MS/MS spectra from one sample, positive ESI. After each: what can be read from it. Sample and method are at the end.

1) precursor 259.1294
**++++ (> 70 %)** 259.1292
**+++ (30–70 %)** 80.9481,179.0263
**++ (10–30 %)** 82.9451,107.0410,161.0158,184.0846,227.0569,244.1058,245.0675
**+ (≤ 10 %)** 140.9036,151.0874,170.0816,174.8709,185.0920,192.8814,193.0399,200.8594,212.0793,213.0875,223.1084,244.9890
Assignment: Ion formula C11H19N2O5+; adduct and structure open. This scan alone may not settle the call. Much of the strong signal is not assigned to this ion. RT = 0.8 min

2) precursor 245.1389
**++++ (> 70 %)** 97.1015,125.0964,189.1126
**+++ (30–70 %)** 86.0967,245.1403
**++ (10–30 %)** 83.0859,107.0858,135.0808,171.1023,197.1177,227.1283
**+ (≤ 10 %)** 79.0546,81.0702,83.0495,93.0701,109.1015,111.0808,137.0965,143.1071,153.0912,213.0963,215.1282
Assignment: Mass differences fit H2O to 227.1283, C6H10O5 to 83.0859. Fragments with one fitting formula: 171.1023 C9H15O3+, 143.1071 C8H15O2+, 137.0965 C9H13O+, 125.0964 C8H13O+, 109.1015 C8H13+, 107.0858 C8H11+, 97.1015 C7H13+, 93.0701 C7H9+, 86.0967 C5H12N+, 83.0859 C6H11+, 81.0702 C6H9+, 79.0546 C6H7+. Often a marker: 86.0967 (leucine or isoleucine immonium); isomers are possible. RT = 4.8 min

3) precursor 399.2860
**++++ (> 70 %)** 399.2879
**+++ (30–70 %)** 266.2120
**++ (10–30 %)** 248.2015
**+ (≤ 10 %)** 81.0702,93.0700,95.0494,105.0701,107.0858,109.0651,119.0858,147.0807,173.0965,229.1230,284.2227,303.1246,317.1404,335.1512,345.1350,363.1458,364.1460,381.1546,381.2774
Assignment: Ion formula probably C21H39N2O5+. RT = 5.1 min.
Assigned peaks: m/z 81.0702 C6H9+ | m/z 93.0700 C7H9+ | m/z 95.0494 C6H7O+ | m/z 105.0701 C8H9+ | m/z 107.0858 C8H11+ | m/z 109.0651 C7H9O+ | m/z 119.0858 C9H11+ | m/z 147.0807 C10H11O+ | m/z 173.0965 C12H13O+ | m/z 248.2015 C16H26NO+ (loss of C5H13NO4) | m/z 266.2120 C16H28NO2+ (loss of C5H11NO3) | m/z 284.2227 C16H30NO3+ (loss of C5H9NO2) | m/z 399.2879 precursor

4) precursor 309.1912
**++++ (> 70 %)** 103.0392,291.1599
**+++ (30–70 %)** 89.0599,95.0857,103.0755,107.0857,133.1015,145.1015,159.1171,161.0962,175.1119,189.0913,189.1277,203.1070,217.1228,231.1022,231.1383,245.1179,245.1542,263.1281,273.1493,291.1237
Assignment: C14H29O7+; most likely C14H28O7 as [M+H]+. No structure assigned. This scan alone may not settle the call. RT = 6.1 min.
Assigned peaks: m/z 89.0599 C4H9O2+ | m/z 95.0857 C7H11+ | m/z 103.0392 C4H7O3+ | m/z 103.0755 C5H11O2+ | m/z 107.0857 C8H11+ | m/z 133.1015 C10H13+ (loss of C4H16O7) | m/z 145.1015 C11H13+ (loss of C3H16O7) | m/z 159.1171 C12H15+ (loss of C2H14O7) | m/z 161.0962 C11H13O+ (loss of C3H16O6) | m/z 175.1119 C12H15O+ (loss of C2H14O6) | m/z 189.1277 C13H17O+ (loss of CH12O6)

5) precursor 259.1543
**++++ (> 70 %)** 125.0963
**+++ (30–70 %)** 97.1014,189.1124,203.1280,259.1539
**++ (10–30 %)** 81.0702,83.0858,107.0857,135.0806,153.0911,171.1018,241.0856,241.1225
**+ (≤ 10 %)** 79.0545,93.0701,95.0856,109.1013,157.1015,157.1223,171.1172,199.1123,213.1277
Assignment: C13H23O5+; most likely C13H22O5 as [M+H]+. No structure assigned. RT = 6.2 min.
Assigned peaks: m/z 79.0545 C6H7+ (loss of C7H16O5) | m/z 81.0702 C6H9+ (loss of C7H14O5) | m/z 83.0858 C6H11+ (loss of C7H12O5) | m/z 93.0701 C7H9+ (loss of C6H14O5) | m/z 95.0856 C7H11+ (loss of C6H12O5) | m/z 97.1014 C7H13+ (loss of C6H10O5) | m/z 107.0857 C8H11+ (loss of C5H12O5) | m/z 109.1013 C8H13+ (loss of C5H10O5) | m/z 125.0963 C8H13O+ (loss of C5H10O4) | m/z 135.0806 C9H11O+ (loss of C4H12O4) | m/z 153.0911 C9H13O2+ (loss of C4H10O3) | m/z 157.1015 C12H13+ (loss of CH10O5) | m/z 157.1223 C9H17O2+ (loss of C4H6O3) | m/z 171.1018 C9H15O3+ (loss of C4H8O2) | m/z 189.1124 C9H17O4+ (loss of C4H6O) | m/z 203.1280 C10H19O4+ (loss of C3H4O) | m/z 259.1539 precursor
Ranked candidates for C13H22O5 [M+H]+: COC(=O)CCCCCCCC(=O)OCC1CO1 (in silico), p=0.05 | 9-[(3-methyloxiran-2-yl)methoxy]-9-oxononanoic acid, CC1OC1COC(=O)CCCCCCCC(=O)O, p=0.04 | 10-(oxiran-2-ylmethoxy)-10-oxodecanoic acid, O=C(O)CCCCCCCCC(=O)OCC1CO1, p=0.03 | something else, p=0.88

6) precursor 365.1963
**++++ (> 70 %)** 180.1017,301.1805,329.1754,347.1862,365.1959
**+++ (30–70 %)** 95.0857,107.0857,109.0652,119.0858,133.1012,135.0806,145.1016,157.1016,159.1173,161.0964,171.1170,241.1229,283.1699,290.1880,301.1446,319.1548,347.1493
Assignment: C20H29O6+; most likely C20H28O6 as [M+H]+. No structure assigned. RT = 7.0 min.
Assigned peaks: m/z 95.0857 C7H11+ | m/z 107.0857 C8H11+ | m/z 109.0652 C7H9O+ | m/z 119.0858 C9H11+ | m/z 133.1012 C10H13+ | m/z 135.0806 C9H11O+ | m/z 145.1016 C11H13+ | m/z 157.1016 C12H13+ | m/z 159.1173 C12H15+ | m/z 161.0964 C11H13O+ | m/z 171.1170 C13H15+ (loss of C7H14O6) | m/z 283.1699 C19H23O2+ (loss of CH6O4) | m/z 290.1880 C18H26O3+• | m/z 301.1446 C18H21O4+ (loss of C2H8O2) | m/z 301.1805 C19H25O3+ (loss of CH2O2 + H2O) | m/z 319.1548 C18H23O5+ (loss of C2H6O) | m/z 329.1754 C20H25O4+ (loss of 2 H2O) | m/z 347.1862 C20H27O5+ (loss of H2O) | m/z 365.1959 precursor

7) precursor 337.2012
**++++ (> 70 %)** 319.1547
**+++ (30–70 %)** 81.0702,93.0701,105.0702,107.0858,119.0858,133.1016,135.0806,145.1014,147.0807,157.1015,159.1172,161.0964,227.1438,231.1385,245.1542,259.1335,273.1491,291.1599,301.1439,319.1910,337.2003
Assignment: Ion formula C19H29O5+; adduct and structure open. This scan alone may not settle the call. RT = 7.0 min.
Assigned peaks: m/z 81.0702 C6H9+ | m/z 93.0701 C7H9+ | m/z 105.0702 C8H9+ | m/z 107.0858 C8H11+ | m/z 119.0858 C9H11+ | m/z 133.1016 C10H13+ | m/z 135.0806 C9H11O+ | m/z 145.1014 C11H13+ (loss of C8H16O5) | m/z 147.0807 C10H11O+ (loss of C9H18O4) | m/z 157.1015 C12H13+ (loss of C7H16O5) | m/z 159.1172 C12H15+ (loss of C7H14O5) | m/z 161.0964 C11H13O+ (loss of C8H16O4) | m/z 227.1438 C16H19O+ (loss of C3H10O4) | m/z 231.1385 C15H19O2+ (loss of C4H10O3) | m/z 245.1542 C16H21O2+ (loss of C3H8O3) | m/z 259.1335 C16H19O3+ (loss of C3H10O2) | m/z 273.1491 C17H21O3+ (loss of C2H8O2) | m/z 291.1599 C17H23O4+ (loss of C2H6O) | m/z 319.1910 C19H27O4+ (loss of H2O) | m/z 337.2003 precursor

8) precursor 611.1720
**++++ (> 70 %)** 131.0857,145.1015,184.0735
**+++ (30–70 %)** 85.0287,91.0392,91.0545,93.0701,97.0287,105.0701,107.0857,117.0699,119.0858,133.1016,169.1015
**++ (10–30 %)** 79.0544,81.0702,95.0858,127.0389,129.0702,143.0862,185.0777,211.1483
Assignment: Fragments with one fitting formula: 169.1015 C13H13+, 145.1015 C11H13+, 143.0862 C11H11+, 133.1016 C10H13+, 131.0857 C10H11+, 129.0702 C10H9+, 127.0389 C6H7O3+, 119.0858 C9H11+, 117.0699 C9H9+, 107.0857 C8H11+, 105.0701 C8H9+, 97.0287 C5H5O2+, 95.0858 C7H11+, 93.0701 C7H9+, 91.0545 C7H7+, 91.0392 C3H7O3+, 85.0287 C4H5O2+, 81.0702 C6H9+, 79.0544 C6H7+. Often a marker: 91.0545 (benzyl or tropylium); isomers are possible. Formula candidates: C26H31N2O15+, score 0.18. RT = 8.1 min

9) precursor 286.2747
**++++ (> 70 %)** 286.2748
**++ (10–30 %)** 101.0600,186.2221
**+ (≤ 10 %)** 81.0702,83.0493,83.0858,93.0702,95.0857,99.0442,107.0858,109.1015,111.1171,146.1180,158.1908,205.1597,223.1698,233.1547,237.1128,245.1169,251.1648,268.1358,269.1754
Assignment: C17H36NO2+; most likely C17H36NO2 as [M]+. No structure assigned. RT = 8.2 min.
Assigned peaks: m/z 81.0702 C6H9+ | m/z 83.0493 C5H7O+ | m/z 83.0858 C6H11+ | m/z 93.0702 C7H9+ (loss of C10H27NO2) | m/z 95.0857 C7H11+ (loss of C10H25NO2) | m/z 99.0442 C5H7O2+ (loss of C12H29N) | m/z 101.0600 C5H9O2+ (loss of C12H27N) | m/z 107.0858 C8H11+ (loss of C9H25NO2) | m/z 109.1015 C8H13+ (loss of C9H23NO2) | m/z 111.1171 C8H15+ (loss of C9H21NO2) | m/z 146.1180 C7H16NO2+ (loss of C10H20) | m/z 158.1908 C10H24N+ (loss of C7H12O2) | m/z 186.2221 C12H28N+ (loss of C5H8O2) | m/z 286.2748 precursor
Ranked candidates for C17H36NO2 [M]+: CCCCCCCCCC[N+](C)(C)CCCCC(=O)O (in silico), p=0.14 | something else, p=0.86

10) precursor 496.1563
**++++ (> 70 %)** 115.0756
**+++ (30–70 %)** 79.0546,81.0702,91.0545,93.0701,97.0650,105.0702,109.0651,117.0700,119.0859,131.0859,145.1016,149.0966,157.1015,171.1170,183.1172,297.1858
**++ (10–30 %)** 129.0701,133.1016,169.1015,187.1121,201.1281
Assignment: Fragments with one fitting formula: 171.1170 C13H15+, 169.1015 C13H13+, 157.1015 C12H13+, 149.0966 C10H13O+, 145.1016 C11H13+, 133.1016 C10H13+, 131.0859 C10H11+, 129.0701 C10H9+, 119.0859 C9H11+, 117.0700 C9H9+, 115.0756 C6H11O2+, 109.0651 C7H9O+, 105.0702 C8H9+, 97.0650 C6H9O+, 93.0701 C7H9+, 91.0545 C7H7+, 81.0702 C6H9+, 79.0546 C6H7+. Often a marker: 91.0545 (benzyl or tropylium); isomers are possible. Formula candidates: C21H26N3O11+, score 0.17. RT = 8.4 min

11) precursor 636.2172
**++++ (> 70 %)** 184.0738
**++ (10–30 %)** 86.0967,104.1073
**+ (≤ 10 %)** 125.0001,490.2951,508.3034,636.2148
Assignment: Fragments with one fitting formula: 104.1073 C5H14NO+, 86.0967 C5H12N+. Often a marker: 104.1073 (choline); isomers are possible. RT = 8.7 min

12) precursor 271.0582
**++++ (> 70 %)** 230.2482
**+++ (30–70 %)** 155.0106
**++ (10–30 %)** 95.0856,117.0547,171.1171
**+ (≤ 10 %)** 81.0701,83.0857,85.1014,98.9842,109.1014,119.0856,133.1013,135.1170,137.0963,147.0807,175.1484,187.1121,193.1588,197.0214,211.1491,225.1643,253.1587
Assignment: Fragments with one fitting formula: 119.0856 C9H11+, 117.0547 C5H9O3+, 85.1014 C6H13+, 83.0857 C6H11+, 81.0701 C6H9+. RT = 9.7 min

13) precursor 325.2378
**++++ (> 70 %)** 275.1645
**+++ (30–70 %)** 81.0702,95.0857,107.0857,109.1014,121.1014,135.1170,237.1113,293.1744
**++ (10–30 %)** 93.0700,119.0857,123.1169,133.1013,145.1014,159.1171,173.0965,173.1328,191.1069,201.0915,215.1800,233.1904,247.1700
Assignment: Ion formula C19H33O4+; adduct and structure open. RT = 9.9 min.
Assigned peaks: m/z 81.0702 C6H9+ | m/z 93.0700 C7H9+ | m/z 95.0857 C7H11+ | m/z 107.0857 C8H11+ | m/z 109.1014 C8H13+ | m/z 119.0857 C9H11+ | m/z 121.1014 C9H13+ | m/z 123.1169 C9H15+ | m/z 133.1013 C10H13+ (loss of C9H20O4) | m/z 135.1170 C10H15+ (loss of C9H18O4) | m/z 145.1014 C11H13+ (loss of C8H20O4) | m/z 159.1171 C12H15+ (loss of C7H18O4) | m/z 173.0965 C12H13O+ (loss of C7H20O3) | m/z 173.1328 C13H17+ (loss of C6H16O4) | m/z 215.1800 C16H23+ (loss of C3H10O4) | m/z 233.1904 C16H25O+ (loss of C3H8O3) | m/z 247.1700 C16H23O2+ (loss of C3H10O2)

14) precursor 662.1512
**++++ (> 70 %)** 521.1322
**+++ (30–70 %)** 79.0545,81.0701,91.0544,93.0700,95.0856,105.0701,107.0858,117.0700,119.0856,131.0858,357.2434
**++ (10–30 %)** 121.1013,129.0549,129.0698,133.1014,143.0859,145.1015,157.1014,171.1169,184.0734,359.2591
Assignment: Mass differences fit C2H8NO4P to 521.1322. Fragments with one fitting formula: 171.1169 C13H15+, 157.1014 C12H13+, 145.1015 C11H13+, 143.0859 C11H11+, 133.1014 C10H13+, 131.0858 C10H11+, 129.0698 C10H9+, 129.0549 C6H9O3+, 121.1013 C9H13+, 119.0856 C9H11+, 117.0700 C9H9+, 107.0858 C8H11+, 105.0701 C8H9+, 95.0856 C7H11+, 93.0700 C7H9+, 91.0544 C7H7+, 81.0701 C6H9+, 79.0545 C6H7+. Often a marker: 91.0544 (benzyl or tropylium); isomers are possible. RT = 10.0 min

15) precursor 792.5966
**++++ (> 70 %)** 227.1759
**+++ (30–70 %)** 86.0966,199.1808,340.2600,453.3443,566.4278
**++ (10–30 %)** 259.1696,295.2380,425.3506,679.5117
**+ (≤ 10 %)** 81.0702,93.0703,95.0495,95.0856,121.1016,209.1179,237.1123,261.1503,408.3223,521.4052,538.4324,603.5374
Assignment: Ion formula probably C42H78N7O7+. RT = 11.3 min.
Assigned peaks: m/z 81.0702 C6H9+ | m/z 86.0966 C5H12N+ | m/z 95.0856 C7H11+ | m/z 199.1808 C11H23N2O+ | m/z 227.1759 C12H23N2O2+ | m/z 237.1123 C13H17O4+ | m/z 259.1696 C17H23O2+ | m/z 295.2380 C17H31N2O2+ | m/z 340.2600 C18H34N3O3+ | m/z 408.3223 C23H42N3O3+ | m/z 453.3443 C24H45N4O4+ | m/z 538.4324 C29H56N5O4+ | m/z 566.4278 C30H56N5O5+ | m/z 679.5117 C36H67N6O6+ (loss of C6H11NO)
Ranked candidates for C42H77N7O7 [M+H]+: CC(C)CC1NC(=O)C(CC(C)C)NC(=O)C(CC(C)C)NC(=O)C(CC(C)C)NC(=O)C(CC(C)C)NC(=O)C(CC(C)C)NC(=O)C(CC(C)C)NC1=O (in silico), p=0.14 | something else, p=0.86

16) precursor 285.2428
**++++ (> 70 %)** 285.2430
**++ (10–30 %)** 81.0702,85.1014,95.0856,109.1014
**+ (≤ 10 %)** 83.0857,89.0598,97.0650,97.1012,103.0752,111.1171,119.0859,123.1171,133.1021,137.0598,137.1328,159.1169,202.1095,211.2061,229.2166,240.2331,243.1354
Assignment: A weak lead: MG 14:0, C17H34O4, [M+H-H2O]+. RT = 11.7 min.
Assigned peaks: m/z 81.0702 C6H9+ | m/z 83.0857 C6H11+ | m/z 85.1014 C6H13+ | m/z 95.0856 C7H11+ (loss of C10H22O3) | m/z 97.0650 C6H9O+ (loss of C11H24O2) | m/z 97.1012 C7H13+ (loss of C10H20O3) | m/z 103.0752 C5H11O2+ (loss of C12H22O) | m/z 109.1014 C8H13+ (loss of C9H20O3) | m/z 111.1171 C8H15+ (loss of C9H18O3) | m/z 119.0859 C9H11+ (loss of C8H22O3) | m/z 123.1171 C9H15+ (loss of C8H18O3) | m/z 133.1021 C10H13+ (loss of C7H20O3) | m/z 137.1328 C10H17+ (loss of C7H16O3) | m/z 211.2061 C14H27O+ (loss of C3H6O2) | m/z 229.2166 C14H29O2+ (loss of C3H4O) | m/z 285.2430 precursor

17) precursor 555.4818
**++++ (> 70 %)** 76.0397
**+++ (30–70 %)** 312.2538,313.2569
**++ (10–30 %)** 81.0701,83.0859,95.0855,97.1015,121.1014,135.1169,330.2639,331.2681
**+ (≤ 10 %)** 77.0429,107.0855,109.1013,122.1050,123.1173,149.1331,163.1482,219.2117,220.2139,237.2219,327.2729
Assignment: [M+H]+ of C33H63NO5; a weak lead is CC(C)CCCCCCCCCCCC(=O)OC(CCCCCCCCCCC(C)C)CC(=O)NCC(=O)O or something close to it. Class: Carboxylic acids and derivatives. The selected precursor is its M+1 isotope peak. RT = 12.6 min

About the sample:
Source given for the study: environmental samples
Instrument: Q Exactive
Preparation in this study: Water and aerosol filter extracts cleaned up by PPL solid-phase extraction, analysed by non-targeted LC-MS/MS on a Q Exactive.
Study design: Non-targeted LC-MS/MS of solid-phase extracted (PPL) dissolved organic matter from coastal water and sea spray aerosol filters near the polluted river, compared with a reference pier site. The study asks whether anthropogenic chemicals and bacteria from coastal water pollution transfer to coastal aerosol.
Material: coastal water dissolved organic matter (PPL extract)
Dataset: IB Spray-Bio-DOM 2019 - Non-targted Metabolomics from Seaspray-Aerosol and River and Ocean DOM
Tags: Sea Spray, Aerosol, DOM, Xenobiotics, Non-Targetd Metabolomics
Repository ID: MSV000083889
